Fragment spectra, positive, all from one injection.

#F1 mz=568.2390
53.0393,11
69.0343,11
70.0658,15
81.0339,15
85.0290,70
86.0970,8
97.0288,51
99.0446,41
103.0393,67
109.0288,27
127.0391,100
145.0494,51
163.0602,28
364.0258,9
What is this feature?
Likely formula C27H34O12 ([M+NH4]+, ion C27H38NO12+). CE 27.5.
Peak formulas, by exact mass: 53.0393 C4H5+ | 69.0343 C4H5O+ | 81.0339 C5H5O+ | 85.0290 C4H5O2+ | 97.0288 C5H5O2+ | 99.0446 C5H7O2+ | 103.0393 C4H7O3+ | 109.0288 C6H5O2+ | 127.0391 C6H7O3+ | 145.0494 C6H9O4+ | 163.0602 C6H11O5+

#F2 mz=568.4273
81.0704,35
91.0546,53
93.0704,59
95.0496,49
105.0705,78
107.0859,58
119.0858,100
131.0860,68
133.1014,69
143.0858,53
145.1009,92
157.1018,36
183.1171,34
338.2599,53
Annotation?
Low-mass fragments fit 157.1018 C12H13+, 143.0858 C11H11+, 133.1014 C10H13+, 131.0860 C10H11+, 119.0858 C9H11+, 107.0859 C8H11+, 105.0705 C8H9+, 95.0496 C6H7O+, 93.0704 C7H9+, 91.0546 C7H7+, 81.0704 C6H9+. CE 27.5.

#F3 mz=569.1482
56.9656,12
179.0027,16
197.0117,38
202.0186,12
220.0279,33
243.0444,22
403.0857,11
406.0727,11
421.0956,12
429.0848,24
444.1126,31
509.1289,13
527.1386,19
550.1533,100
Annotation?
Precursor loses C2H2O to 527.1386, C2H4O2 to 509.1289. CE 27.5.

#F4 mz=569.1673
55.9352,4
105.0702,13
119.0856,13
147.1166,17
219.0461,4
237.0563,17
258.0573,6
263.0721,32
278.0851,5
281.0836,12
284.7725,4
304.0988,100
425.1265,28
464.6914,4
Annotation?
Low-mass fragments fit 119.0856 C9H11+, 105.0702 C8H9+. CE 27.5.

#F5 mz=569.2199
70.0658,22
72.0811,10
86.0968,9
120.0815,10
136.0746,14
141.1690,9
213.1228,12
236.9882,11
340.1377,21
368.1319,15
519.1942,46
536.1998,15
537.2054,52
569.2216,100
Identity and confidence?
Low-mass fragments fit 120.0815 C8H10N+, 86.0968 C5H12N+, 72.0811 C4H10N+, 70.0658 C4H8N+. CE 27.5.

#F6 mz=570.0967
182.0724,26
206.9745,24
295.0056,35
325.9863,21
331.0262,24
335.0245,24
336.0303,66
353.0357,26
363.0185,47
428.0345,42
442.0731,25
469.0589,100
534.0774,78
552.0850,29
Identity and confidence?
Precursor loses 2 H2O to 534.0774. CE 27.5.

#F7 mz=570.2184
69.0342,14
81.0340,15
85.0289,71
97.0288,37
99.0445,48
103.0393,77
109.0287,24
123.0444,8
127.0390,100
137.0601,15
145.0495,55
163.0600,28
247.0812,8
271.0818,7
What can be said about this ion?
Best ion formula, uncertain: C26H36NO13+. CE 27.5.
Peak formulas, by exact mass: 69.0342 C4H5O+ | 81.0340 C5H5O+ | 85.0289 C4H5O2+ | 97.0288 C5H5O2+ | 99.0445 C5H7O2+ | 103.0393 C4H7O3+ | 109.0287 C6H5O2+ | 123.0444 C7H7O2+ | 127.0390 C6H7O3+ | 137.0601 C8H9O2+ | 145.0495 C6H9O4+ | 163.0600 C6H11O5+ | 247.0812 C10H15O7+ | 271.0818 C12H15O7+

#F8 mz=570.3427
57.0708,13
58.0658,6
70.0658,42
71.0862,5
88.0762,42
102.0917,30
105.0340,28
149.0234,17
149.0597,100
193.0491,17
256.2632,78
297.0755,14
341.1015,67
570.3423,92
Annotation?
Low-mass fragments fit 149.0234 C8H5O3+, 102.0917 C5H12NO+, 88.0762 C4H10NO+, 70.0658 C4H8N+. CE 27.5.

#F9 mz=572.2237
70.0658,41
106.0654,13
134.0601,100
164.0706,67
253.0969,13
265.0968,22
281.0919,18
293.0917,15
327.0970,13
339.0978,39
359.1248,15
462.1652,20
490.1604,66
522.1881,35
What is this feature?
Low-mass fragments fit 134.0601 C8H8NO+, 106.0654 C7H8N+, 70.0658 C4H8N+. CE 27.5.

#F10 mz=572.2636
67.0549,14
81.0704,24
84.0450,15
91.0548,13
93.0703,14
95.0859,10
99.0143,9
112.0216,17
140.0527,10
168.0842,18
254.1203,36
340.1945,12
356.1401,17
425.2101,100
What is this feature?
Low-mass fragments fit 95.0859 C7H11+, 93.0703 C7H9+, 91.0548 C7H7+, 84.0450 C4H6NO+, 81.0704 C6H9+, 67.0549 C5H7+. CE 27.5.

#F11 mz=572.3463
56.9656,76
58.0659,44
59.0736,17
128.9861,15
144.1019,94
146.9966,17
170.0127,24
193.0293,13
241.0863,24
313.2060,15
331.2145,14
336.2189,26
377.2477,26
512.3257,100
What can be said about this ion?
Precursor loses C2H4O2 to 512.3257. Low-mass fragments fit 144.1019 C7H14NO2+. CE 27.5.

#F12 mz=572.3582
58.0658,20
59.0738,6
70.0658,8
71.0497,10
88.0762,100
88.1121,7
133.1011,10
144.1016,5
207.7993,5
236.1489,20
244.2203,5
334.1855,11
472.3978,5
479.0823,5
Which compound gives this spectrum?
Low-mass fragments fit 133.1011 C10H13+, 88.1121 C5H14N+, 88.0762 C4H10NO+, 71.0497 C4H7O+, 70.0658 C4H8N+, 58.0658 C3H8N+. CE 27.5.

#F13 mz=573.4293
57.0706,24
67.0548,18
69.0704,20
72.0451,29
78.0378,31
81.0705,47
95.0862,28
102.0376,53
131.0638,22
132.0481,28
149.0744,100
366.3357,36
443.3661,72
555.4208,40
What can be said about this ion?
Precursor loses H2O to 555.4208. Low-mass fragments fit 95.0862 C7H11+, 81.0705 C6H9+, 69.0704 C5H9+, 67.0548 C5H7+. CE 27.5.

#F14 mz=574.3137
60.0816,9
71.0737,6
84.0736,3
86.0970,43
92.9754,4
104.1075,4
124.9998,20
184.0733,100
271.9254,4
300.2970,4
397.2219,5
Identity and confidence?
Likely formula C28H48NO9P ([M+H]+, ion C28H49NO9P+). CE 27.5.
Peak formulas, by exact mass: 60.0816 C3H10N+ | 86.0970 C5H12N+ | 104.1075 C5H14NO+ | 124.9998 C2H6O4P+ | 184.0733 C5H15NO4P+

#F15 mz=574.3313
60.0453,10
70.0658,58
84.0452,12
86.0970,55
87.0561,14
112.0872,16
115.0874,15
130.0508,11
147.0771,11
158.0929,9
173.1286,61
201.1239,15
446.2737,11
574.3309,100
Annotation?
Low-mass fragments fit 173.1286 C8H17N2O2+, 158.0929 C6H12N3O2+, 147.0771 C5H11N2O3+, 115.0874 C5H11N2O+, 112.0872 C5H10N3+, 86.0970 C5H12N+, 70.0658 C4H8N+. Ranked ion formulas (unconfirmed): C31H48N3O5S+ (69% of fragment height). CE 27.5.

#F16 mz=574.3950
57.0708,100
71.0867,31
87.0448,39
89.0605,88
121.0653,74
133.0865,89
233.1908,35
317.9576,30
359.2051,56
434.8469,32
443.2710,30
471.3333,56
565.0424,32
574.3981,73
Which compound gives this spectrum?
Best ion formula, uncertain: C30H56NO9+. CE 27.5.
Peak formulas, by exact mass: 57.0708 C4H9+ | 87.0448 C4H7O2+ | 89.0605 C4H9O2+ | 121.0653 C8H9O+ | 133.0865 C6H13O3+ | 233.1908 C16H25O+ | 471.3333 C26H47O7+ | 574.3981 precursor

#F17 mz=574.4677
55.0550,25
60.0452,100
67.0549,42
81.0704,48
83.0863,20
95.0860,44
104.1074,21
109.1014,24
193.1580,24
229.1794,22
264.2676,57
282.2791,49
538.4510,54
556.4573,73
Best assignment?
Best ion formula, uncertain: C32H64NO7+. CE 27.5.
Peak formulas, by exact mass: 55.0550 C4H7+ | 60.0452 C2H6NO+ | 67.0549 C5H7+ | 81.0704 C6H9+ | 83.0863 C6H11+ | 95.0860 C7H11+ | 104.1074 C5H14NO+ | 109.1014 C8H13+ | 282.2791 C18H36NO+ | 556.4573 C32H62NO6+ (loss of H2O)

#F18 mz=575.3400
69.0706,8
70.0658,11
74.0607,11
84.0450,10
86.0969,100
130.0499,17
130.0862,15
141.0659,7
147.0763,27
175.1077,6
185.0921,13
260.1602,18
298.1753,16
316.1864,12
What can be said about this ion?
Best ion formula, uncertain: C25H47N6O9+. CE 27.5.
Chance of each structure for C25H46N6O9 [M+H]+: CCC(C)C(N)C(=O)NC(C(=O)NC(CC(C)C)C(=O)NC(C(=O)NC(CCC(N)=O)C(=O)O)C(C)O)C(C)O (0.14) | something else (0.86)
Peak formulas, by exact mass: 69.0706 C5H9+ | 70.0658 C4H8N+ | 74.0607 C3H8NO+ | 84.0450 C4H6NO+ | 86.0969 C5H12N+ | 130.0499 C5H8NO3+ | 130.0862 C6H12NO2+ | 141.0659 C6H9N2O2+ | 147.0763 C5H11N2O3+ | 175.1077 C7H15N2O3+ | 185.0921 C8H13N2O3+ | 298.1753 C12H22N6O3+• | 316.1864 C12H24N6O4+•

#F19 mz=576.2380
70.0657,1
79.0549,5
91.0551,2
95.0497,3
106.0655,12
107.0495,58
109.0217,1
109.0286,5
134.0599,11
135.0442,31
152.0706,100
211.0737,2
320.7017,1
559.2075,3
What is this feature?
Low-mass fragments fit 152.0706 C8H10NO2+, 134.0599 C8H8NO+, 109.0286 C6H5O2+, 107.0495 C7H7O+, 106.0655 C7H8N+, 79.0549 C6H7+. CE 27.5.

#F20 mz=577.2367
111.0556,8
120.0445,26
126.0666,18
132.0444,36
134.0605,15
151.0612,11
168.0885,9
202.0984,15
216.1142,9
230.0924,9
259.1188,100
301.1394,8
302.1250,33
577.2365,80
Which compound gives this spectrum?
Low-mass fragments fit 168.0885 C6H10N5O+, 126.0666 C5H8N3O+, 111.0556 C5H7N2O+. CE 27.5.

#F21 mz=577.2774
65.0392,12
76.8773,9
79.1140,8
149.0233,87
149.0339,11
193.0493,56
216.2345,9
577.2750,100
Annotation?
Low-mass fragments fit 149.0233 C8H5O3+, 65.0392 C5H5+. CE 27.5.

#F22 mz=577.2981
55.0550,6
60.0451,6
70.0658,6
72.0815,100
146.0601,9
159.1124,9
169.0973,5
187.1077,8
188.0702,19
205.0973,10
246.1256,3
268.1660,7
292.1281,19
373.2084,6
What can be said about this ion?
Low-mass fragments fit 169.0973 C8H13N2O2+, 72.0815 C4H10N+, 70.0658 C4H8N+. Ranked ion formulas (unconfirmed): C27H41N6O8+ (86% of fragment height). CE 27.5.

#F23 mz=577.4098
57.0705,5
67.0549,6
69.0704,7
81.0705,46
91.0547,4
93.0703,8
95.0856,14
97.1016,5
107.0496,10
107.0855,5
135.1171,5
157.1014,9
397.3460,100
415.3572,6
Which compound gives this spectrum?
Likely formula C34H56O7 ([M+H]+, ion C34H57O7+). CE 27.5.

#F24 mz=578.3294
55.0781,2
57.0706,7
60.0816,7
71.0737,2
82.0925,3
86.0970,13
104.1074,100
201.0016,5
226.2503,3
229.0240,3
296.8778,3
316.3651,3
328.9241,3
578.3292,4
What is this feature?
Low-mass fragments fit 104.1074 C5H14NO+, 86.0970 C5H12N+. CE 27.5.

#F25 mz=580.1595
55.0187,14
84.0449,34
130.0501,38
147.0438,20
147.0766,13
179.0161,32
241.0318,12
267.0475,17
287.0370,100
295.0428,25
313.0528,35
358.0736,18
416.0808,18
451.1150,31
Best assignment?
Low-mass fragments fit 147.0766 C5H11N2O3+, 130.0501 C5H8NO3+, 84.0449 C4H6NO+. CE 27.5.

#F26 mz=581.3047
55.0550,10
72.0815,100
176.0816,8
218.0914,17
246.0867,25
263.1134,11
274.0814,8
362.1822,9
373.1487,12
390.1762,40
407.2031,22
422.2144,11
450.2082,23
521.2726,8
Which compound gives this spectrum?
Low-mass fragments fit 72.0815 C4H10N+. CE 27.5.

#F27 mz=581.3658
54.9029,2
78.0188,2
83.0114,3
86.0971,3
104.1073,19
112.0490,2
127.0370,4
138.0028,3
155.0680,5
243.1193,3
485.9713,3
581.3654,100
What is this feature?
Low-mass fragments fit 104.1073 C5H14NO+, 86.0971 C5H12N+. CE 27.5.

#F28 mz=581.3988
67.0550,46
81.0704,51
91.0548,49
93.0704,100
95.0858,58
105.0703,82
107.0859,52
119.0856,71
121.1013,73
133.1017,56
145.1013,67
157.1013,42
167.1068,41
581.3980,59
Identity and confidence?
Likely formula C40H52O3 ([M+H]+, ion C40H53O3+). CE 27.5.
Peak formulas, by exact mass: 67.0550 C5H7+ | 81.0704 C6H9+ | 91.0548 C7H7+ | 93.0704 C7H9+ | 95.0858 C7H11+ | 105.0703 C8H9+ | 107.0859 C8H11+ | 119.0856 C9H11+ | 121.1013 C9H13+ | 133.1017 C10H13+ | 145.1013 C11H13+ | 157.1013 C12H13+ | 167.1068 C10H15O2+ | 581.3980 precursor

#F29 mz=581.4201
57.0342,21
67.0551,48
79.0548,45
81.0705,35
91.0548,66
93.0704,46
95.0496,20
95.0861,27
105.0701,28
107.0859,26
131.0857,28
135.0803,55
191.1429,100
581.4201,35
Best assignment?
Low-mass fragments fit 135.0803 C9H11O+, 131.0857 C10H11+, 107.0859 C8H11+, 105.0701 C8H9+, 95.0861 C7H11+, 95.0496 C6H7O+, 93.0704 C7H9+, 91.0548 C7H7+, 81.0705 C6H9+, 79.0548 C6H7+. CE 27.5.

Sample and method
Species named by the depositors: Marchantia polymorpha
MS platform: Q Exactive
Data set: Reference metabolome of Marchantia polymorpha, several tissues, redundant spectra removed
